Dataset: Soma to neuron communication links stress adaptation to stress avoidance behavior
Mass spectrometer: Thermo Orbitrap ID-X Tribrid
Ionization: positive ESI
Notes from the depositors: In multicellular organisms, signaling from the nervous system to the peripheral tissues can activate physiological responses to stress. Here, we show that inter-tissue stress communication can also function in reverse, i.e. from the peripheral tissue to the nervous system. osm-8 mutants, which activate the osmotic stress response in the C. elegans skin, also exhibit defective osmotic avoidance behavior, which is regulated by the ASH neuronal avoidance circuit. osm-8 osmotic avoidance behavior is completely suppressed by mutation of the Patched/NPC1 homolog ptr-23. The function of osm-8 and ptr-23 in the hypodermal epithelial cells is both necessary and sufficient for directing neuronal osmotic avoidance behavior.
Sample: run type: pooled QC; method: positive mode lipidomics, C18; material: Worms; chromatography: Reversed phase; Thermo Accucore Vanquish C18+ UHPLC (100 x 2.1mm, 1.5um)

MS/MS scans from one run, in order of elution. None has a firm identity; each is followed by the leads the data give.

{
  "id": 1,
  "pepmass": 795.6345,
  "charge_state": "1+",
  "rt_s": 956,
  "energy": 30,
  "peakList": [[86.096, 21, "C5H12N+"], [146.981, 32, "C2H5NaO4P+"], [184.073, 9], [583.390, 5], [612.568, 13, "C39H75NNaO2+"], [613.574, 55], [614.575, 100], [737.567, 23], [738.569, 76]]
}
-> Ion C44H89N2NaO6P+, likely [M+Na]+ of C44H89N2O6P; structure open. Likely class: Sphingolipids.

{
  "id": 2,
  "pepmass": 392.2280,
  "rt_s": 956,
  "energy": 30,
  "peakList": [[57.070, 8, "C4H9+"], [71.086, 11, "C5H11+"], [72.089, 4], [84.903, 5], [88.112, 8], [149.023, 100, "C8H5O3+"], [150.027, 51], [167.034, 14, "C8H7O4+"], [168.037, 5], [215.984, 5]]
}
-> Tentative composition C18H34NO8+. The call may need more than this one scan. The spectrum may be mixed.

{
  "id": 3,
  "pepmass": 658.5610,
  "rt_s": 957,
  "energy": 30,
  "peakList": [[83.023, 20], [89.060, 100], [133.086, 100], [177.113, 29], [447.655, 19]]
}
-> Ion C38H76NO7+, likely [M+NH4]+ of C38H72O7; structure open. This scan alone may not settle the call. The spectrum may be mixed.
Structure candidates for C38H72O7 [M+NH4]+, most likely first: CCCCCCCCCCCCCCCC(=O)OCC(OC(=O)CCCCCCCCCCCCCCC)C1OCC(O)C1O (in silico) 6% | CC(C)CCCCCCCCCCCCC(=O)OCC(OC(=O)CCCCCCCCCCCCC(C)C)C1OCC(O)C1O (in silico) 5% | CCCCCCCCCCCCCCCC(=O)OC(CO)C1OCC(O)C1OC(=O)CCCCCCCCCCCCCCC 3% | something else 86%

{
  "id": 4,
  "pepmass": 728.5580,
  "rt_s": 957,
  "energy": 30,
  "peakList": [[129.055, 27, "C6H9O3+"], [337.274, 100, "C21H37O3+"], [341.379, 26], [410.873, 25], [491.973, 27]]
}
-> Tentative composition C41H79NO7P+. Likely class: Glycerophospholipids.

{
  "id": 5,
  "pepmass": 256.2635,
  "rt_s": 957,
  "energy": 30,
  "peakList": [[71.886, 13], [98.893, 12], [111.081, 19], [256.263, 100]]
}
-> Tentative composition C16H34NO+. May be an in-source fragment.

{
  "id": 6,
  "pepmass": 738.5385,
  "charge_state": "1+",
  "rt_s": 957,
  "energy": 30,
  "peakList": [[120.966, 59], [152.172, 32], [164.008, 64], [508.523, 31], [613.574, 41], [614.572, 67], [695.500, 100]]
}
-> Tentative composition C40H78NNaO7P+. This scan alone may not settle the call.

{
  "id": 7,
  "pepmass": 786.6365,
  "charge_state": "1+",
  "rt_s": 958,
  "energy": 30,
  "peakList": [[184.073, 100, "C5H15NO4P+"]]
}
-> Tentative composition C45H89NO7P+. Likely class: Glycerophospholipids.

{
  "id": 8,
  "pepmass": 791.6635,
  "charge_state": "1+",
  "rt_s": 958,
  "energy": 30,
  "peakList": [[184.052, 3], [184.073, 100, "C5H15NO4P+"]]
}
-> Tentative composition C44H92N2O7P+.
